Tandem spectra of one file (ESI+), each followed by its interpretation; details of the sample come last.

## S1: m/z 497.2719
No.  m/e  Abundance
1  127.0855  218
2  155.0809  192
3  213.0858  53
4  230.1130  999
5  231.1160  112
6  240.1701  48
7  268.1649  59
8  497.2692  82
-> Tentatively CCC(C)C(NC(=O)C1CCCN1C(=O)CN)C(=O)N1CCCC1C(=O)NC(CC(N)=O)C(=O)O or a related isomer (C22H36N6O7, [M+H]+). Likely class: Polypeptides. It comes off at 121 s.
Assigned peaks: 127.0855: C6H11N2O+ | 155.0809: C7H11N2O2+ | 230.1130: C9H16N3O4+ | 240.1701: C12H22N3O2+ | 497.2692: precursor
Structure candidates for C22H36N6O7 [M+H]+, most likely first: CCC(C)C(NC(=O)C1CCCN1C(=O)CN)C(=O)N1CCCC1C(=O)NC(CC(N)=O)C(=O)O, p=0.30 | CC(C)CC(NC(=O)C1CCCN1C(=O)CN)C(=O)N1CCCC1C(=O)NC(CC(N)=O)C(=O)O (in silico), p=0.10 | not listed, p=0.60

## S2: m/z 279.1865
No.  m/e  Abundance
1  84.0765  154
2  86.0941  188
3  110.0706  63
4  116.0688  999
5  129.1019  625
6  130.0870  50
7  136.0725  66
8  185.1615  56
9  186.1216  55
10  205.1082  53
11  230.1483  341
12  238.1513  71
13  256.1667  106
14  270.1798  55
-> Low-mass fragments fit 130.0870 C6H12NO2+. It comes off at 122 s.

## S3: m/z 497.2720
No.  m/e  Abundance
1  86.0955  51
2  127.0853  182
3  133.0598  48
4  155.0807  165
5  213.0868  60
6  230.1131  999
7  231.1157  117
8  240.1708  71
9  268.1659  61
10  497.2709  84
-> Tentatively CCC(C)C(NC(=O)C1CCCN1C(=O)CN)C(=O)N1CCCC1C(=O)NC(CC(N)=O)C(=O)O or a related isomer (C22H36N6O7, [M+H]+). Likely class: Polypeptides. It comes off at 122 s.
Assigned peaks: 86.0955: C5H12N+ | 127.0853: C6H11N2O+ | 133.0598: C4H9N2O3+ | 155.0807: C7H11N2O2+ | 230.1131: C9H16N3O4+ | 497.2709: precursor
Structure candidates for C22H36N6O7 [M+H]+, most likely first: CCC(C)C(NC(=O)C1CCCN1C(=O)CN)C(=O)N1CCCC1C(=O)NC(CC(N)=O)C(=O)O, p=0.30 | CC(C)CC(NC(=O)C1CCCN1C(=O)CN)C(=O)N1CCCC1C(=O)NC(CC(N)=O)C(=O)O (in silico), p=0.10 | not listed, p=0.60

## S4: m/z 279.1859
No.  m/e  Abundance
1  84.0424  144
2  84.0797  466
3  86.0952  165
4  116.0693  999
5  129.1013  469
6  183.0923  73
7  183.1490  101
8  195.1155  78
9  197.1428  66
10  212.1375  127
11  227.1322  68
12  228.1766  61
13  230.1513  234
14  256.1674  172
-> Low-mass fragments fit 116.0693 C5H10NO2+, 86.0952 C5H12N+, 84.0797 C5H10N+. It comes off at 123 s.

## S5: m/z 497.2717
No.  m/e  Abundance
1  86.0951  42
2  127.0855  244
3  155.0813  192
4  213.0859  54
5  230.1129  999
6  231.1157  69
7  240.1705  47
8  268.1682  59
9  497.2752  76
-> Tentatively CCC(C)C(NC(=O)C1CCCN1C(=O)CN)C(=O)N1CCCC1C(=O)NC(CC(N)=O)C(=O)O or a related isomer (C22H36N6O7, [M+H]+). It comes off at 123 s.
Assigned peaks: 86.0951: C5H12N+ | 127.0855: C6H11N2O+ | 155.0813: C7H11N2O2+ | 230.1129: C9H16N3O4+ | 268.1682: C18H22NO+
Structure candidates for C22H36N6O7 [M+H]+, most likely first: CCC(C)C(NC(=O)C1CCCN1C(=O)CN)C(=O)N1CCCC1C(=O)NC(CC(N)=O)C(=O)O, p=0.30 | CC(C)CC(NC(=O)C1CCCN1C(=O)CN)C(=O)N1CCCC1C(=O)NC(CC(N)=O)C(=O)O (in silico), p=0.10 | not listed, p=0.60

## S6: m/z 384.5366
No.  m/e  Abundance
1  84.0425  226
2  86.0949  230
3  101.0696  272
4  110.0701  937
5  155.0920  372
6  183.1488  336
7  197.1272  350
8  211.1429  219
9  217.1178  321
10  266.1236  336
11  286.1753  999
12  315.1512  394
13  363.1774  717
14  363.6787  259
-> Low-mass fragments fit 101.0696 C4H9N2O+, 86.0949 C5H12N+. It comes off at 125 s.

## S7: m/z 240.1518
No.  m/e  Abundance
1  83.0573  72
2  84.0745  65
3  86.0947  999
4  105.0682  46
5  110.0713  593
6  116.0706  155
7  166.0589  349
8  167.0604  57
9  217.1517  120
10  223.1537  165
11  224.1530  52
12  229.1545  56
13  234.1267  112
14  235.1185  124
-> Low-mass fragments fit 86.0947 C5H12N+. It comes off at 126 s.

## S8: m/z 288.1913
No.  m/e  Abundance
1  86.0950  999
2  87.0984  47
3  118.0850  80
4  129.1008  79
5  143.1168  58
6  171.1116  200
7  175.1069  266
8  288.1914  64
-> Tentatively Ile-Gly-Val, CCC(C)C(N)C(=O)NCC(=O)NC(C(=O)O)C(C)C or a related isomer (C13H25N3O4, [M+H]+). It comes off at 126 s.
Assigned peaks: 86.0950: C5H12N+ | 118.0850: C5H12NO2+ (loss of C8H14N2O2) | 129.1008: C6H13N2O+ (loss of C7H13NO3) | 143.1168: C7H15N2O+ (loss of C6H11NO3) | 171.1116: C8H15N2O2+ (loss of C5H11NO2) | 175.1069: C7H15N2O3+ (loss of C6H11NO) | 288.1914: precursor
Structure candidates for C13H25N3O4 [M+H]+, most likely first: Ile-Gly-Val, CCC(C)C(N)C(=O)NCC(=O)NC(C(=O)O)C(C)C, p=0.56 | Leu-Gly-Val, CC(C)CC(N)C(=O)NCC(=O)NC(C(=O)O)C(C)C, p=0.06 | not listed, p=0.38

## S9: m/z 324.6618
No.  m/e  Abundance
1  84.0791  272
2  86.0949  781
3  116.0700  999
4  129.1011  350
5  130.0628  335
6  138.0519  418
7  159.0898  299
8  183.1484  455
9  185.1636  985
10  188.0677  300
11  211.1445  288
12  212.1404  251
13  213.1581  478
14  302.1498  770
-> Low-mass fragments fit 116.0700 C5H10NO2+, 86.0949 C5H12N+, 84.0791 C5H10N+. It comes off at 127 s.

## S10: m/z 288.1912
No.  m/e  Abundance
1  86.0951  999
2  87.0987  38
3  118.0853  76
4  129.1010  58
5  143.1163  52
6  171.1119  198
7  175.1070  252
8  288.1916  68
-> Tentatively Ile-Gly-Val, CCC(C)C(N)C(=O)NCC(=O)NC(C(=O)O)C(C)C or a related isomer (C13H25N3O4, [M+H]+). Likely class: Polypeptides. It comes off at 127 s.
Assigned peaks: 86.0951: C5H12N+ | 118.0853: C5H12NO2+ (loss of C8H14N2O2) | 129.1010: C6H13N2O+ (loss of C7H13NO3) | 143.1163: C7H15N2O+ (loss of C6H11NO3) | 171.1119: C8H15N2O2+ (loss of C5H11NO2) | 175.1070: C7H15N2O3+ (loss of C6H11NO) | 288.1916: precursor
Structure candidates for C13H25N3O4 [M+H]+, most likely first: Ile-Gly-Val, CCC(C)C(N)C(=O)NCC(=O)NC(C(=O)O)C(C)C, p=0.56 | Leu-Gly-Val, CC(C)CC(N)C(=O)NCC(=O)NC(C(=O)O)C(C)C, p=0.06 | not listed, p=0.38

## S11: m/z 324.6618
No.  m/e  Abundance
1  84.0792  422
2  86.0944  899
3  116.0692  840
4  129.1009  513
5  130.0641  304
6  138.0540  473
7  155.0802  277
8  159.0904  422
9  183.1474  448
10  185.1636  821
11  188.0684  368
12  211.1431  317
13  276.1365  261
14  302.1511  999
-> Low-mass fragments fit 116.0692 C5H10NO2+, 86.0944 C5H12N+, 84.0792 C5H10N+. It comes off at 127 s.

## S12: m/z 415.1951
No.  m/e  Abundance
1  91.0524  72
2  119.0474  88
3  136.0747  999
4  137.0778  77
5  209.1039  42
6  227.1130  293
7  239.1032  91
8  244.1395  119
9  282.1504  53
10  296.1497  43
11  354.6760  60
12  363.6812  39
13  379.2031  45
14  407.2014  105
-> Tentative composition C19H28N4NaO5+. This ion alone may not settle the call. It comes off at 127 s.
Assigned peaks: 136.0747: C8H10NO+ | 244.1395: C12H19N3NaO+ (loss of C7H9NO4)

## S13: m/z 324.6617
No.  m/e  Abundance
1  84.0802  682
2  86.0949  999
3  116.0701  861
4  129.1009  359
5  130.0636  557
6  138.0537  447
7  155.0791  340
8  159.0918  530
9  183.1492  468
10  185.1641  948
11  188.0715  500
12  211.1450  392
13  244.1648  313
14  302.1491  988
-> Low-mass fragments fit 116.0701 C5H10NO2+, 86.0949 C5H12N+, 84.0802 C5H10N+. It comes off at 129 s.

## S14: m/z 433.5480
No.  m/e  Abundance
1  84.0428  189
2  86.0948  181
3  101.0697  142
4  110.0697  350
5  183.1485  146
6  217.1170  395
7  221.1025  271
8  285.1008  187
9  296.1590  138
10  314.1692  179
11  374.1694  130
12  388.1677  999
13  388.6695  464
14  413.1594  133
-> Low-mass fragments fit 101.0697 C4H9N2O+, 86.0948 C5H12N+. It comes off at 131 s.

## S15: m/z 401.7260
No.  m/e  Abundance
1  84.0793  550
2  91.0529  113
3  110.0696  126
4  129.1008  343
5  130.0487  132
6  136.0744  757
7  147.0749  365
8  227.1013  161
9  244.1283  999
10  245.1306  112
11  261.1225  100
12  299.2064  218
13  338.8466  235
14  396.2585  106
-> Low-mass fragments fit 84.0793 C5H10N+. It comes off at 132 s.

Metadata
Source: Escherichia coli
Instrument: maXis 4G
Medium: tryptic soy broth
Material: culture supernatant
Extract: solid-phase extraction, methanol eluate
Project: AMG Bloom Attack
